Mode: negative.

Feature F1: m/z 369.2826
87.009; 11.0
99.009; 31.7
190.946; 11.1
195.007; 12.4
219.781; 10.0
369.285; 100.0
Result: Tentative composition C22H41O2S-. May be an in-source fragment. The spectrum may be mixed. It comes off at 1216 s. CE 30.

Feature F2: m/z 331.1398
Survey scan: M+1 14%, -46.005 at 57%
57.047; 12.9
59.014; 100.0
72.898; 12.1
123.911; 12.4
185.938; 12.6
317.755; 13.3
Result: Composition C15H23O8-; not identified further. A better scan would help confirm this. Estimated probability 0.97. It comes off at 1216 s. CE 30.
Peak formulas, by exact mass: 59.014: C2H3O2-

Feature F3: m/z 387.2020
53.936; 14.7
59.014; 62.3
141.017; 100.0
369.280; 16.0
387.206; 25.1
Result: Tentative composition C19H31O8-. A better scan would help confirm this. Much of the strong signal is not assigned to this ion. The spectrum may be mixed. It comes off at 1215 s. CE 30.

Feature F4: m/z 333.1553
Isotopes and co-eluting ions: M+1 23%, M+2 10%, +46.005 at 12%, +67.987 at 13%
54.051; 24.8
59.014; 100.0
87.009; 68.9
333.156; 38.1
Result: Tentative composition C15H25O8-. Estimated probability 0.72. It comes off at 1216 s. CE 30.
Peak formulas, by exact mass: 333.156: C15H25O8- precursor; 87.009: C3H3O3-; 59.014: C2H3O2-

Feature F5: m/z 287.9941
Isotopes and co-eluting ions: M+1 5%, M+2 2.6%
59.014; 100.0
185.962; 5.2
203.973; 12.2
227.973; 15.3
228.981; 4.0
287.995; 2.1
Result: Precursor loses C2H4O2 to 227.973. Candidate ion formulas, none certain: C8H8N3O5P2- 0.49. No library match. It comes off at 1217 s. CE 30.

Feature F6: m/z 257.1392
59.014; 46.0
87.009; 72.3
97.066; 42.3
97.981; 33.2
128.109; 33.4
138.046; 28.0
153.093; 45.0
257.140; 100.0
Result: Composition C13H21O5-; not identified further. A better scan would help confirm this. Estimated probability 0.97. The spectrum may be mixed. It comes off at 1216 s. CE 30.
Peak formulas, by exact mass: 257.140: C13H21O5- precursor; 153.093: C9H13O2-; 97.066: C6H9O-; 87.009: C3H3O3-; 59.014: C2H3O2-

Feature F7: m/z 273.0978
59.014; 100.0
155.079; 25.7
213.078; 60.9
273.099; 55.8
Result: Tentative composition C12H17O7-. Estimated probability 0.89. The spectrum may be mixed. It comes off at 1216 s. CE 30.
Peak formulas, by exact mass: 273.099: C12H17O7- precursor; 213.078: C10H13O5- (loss of C2H4O2); 59.014: C2H3O2-

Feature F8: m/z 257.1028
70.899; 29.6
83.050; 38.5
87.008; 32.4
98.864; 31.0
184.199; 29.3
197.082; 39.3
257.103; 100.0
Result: Tentative composition C12H17O6-. Estimated probability 0.89. The spectrum may be mixed. It comes off at 1217 s. CE 30.
Peak formulas, by exact mass: 257.103: C12H17O6- precursor; 197.082: C10H13O4- (loss of C2H4O2); 87.008: C3H3O3-; 83.050: C5H7O-

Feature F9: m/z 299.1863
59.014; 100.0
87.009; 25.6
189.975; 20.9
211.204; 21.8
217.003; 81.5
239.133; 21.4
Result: Tentative composition C16H27O5-. A better scan would help confirm this. The spectrum may be mixed. It comes off at 1215 s. CE 30.

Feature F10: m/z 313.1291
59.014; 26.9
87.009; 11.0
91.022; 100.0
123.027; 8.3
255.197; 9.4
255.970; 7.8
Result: Tentative composition C15H21O7-. This ion alone may not settle the call. Much of the strong signal is not assigned to this ion. The spectrum may be mixed. It comes off at 1215 s. CE 30.

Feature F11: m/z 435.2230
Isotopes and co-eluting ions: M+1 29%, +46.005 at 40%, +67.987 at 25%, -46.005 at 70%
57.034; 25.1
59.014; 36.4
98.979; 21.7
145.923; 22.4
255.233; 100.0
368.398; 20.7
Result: Tentative composition C20H35O10-. This ion alone may not settle the call. Estimated probability 0.71. It comes off at 1215 s. CE 30.
Peak formulas, by exact mass: 255.233: C16H31O2-; 59.014: C2H3O2-; 57.034: C3H5O-

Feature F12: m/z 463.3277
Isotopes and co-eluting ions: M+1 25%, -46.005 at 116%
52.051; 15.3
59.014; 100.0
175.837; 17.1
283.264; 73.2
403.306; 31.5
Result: Tentative composition C24H47O8-. This ion alone may not settle the call. Estimated probability 0.89. It comes off at 1215 s. CE 30.
Peak formulas, by exact mass: 403.306: C22H43O6- (loss of C2H4O2); 283.264: C18H35O2-; 59.014: C2H3O2-

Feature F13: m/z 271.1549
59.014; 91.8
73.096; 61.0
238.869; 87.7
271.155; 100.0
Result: Tentative composition C14H23O5-. A better scan would help confirm this. The spectrum may be mixed. It comes off at 1215 s. CE 30.

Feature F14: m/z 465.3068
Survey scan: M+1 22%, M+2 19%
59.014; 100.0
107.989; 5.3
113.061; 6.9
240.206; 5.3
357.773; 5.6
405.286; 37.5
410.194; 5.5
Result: Precursor loses C2H4O2 to 405.286. Candidate ion formulas, none certain: C23H45O9- 0.71. If C23H45O9-: peaks explained: 405.286 C21H41O7-, 113.061 C6H9O2-, 59.014 C2H3O2-. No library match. It comes off at 1217 s. CE 30.

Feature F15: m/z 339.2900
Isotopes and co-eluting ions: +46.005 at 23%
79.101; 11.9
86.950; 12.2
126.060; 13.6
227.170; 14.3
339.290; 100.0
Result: Tentative composition C21H39O3-. It comes off at 1217 s. CE 30.

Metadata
Instrument: Thermo Orbitrap ID-X Tribrid
Study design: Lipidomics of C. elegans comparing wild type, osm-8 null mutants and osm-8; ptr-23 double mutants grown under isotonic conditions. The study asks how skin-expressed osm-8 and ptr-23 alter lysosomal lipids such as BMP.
Run type: pooled QC
Method: negative mode lipidomics, C18
Run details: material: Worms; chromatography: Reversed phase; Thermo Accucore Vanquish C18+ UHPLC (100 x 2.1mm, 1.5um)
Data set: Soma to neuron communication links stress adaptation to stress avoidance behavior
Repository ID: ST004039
